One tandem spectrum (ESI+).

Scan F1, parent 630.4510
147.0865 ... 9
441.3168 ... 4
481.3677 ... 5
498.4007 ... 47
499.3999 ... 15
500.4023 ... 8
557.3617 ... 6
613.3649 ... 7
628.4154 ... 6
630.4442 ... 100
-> Mass differences fit C5H8O4 to 498.4007. Candidate ion formulas, none certain: C34H65NO7P+ (71% of fragment height). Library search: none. Elutes at 1022 s.

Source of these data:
Organism: Bacteria (unidentified marine isolate)
Instrument: micrOTOF-Q II
Sample: material: bacterial culture extract; insecticidal activity class: C; method: C18 reverse phase, ESI positive, micrOTOF-Q II; medium: A1 liquid medium; extract: ethyl acetate
Project: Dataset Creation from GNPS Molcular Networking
Tags: Marine, Bacteria
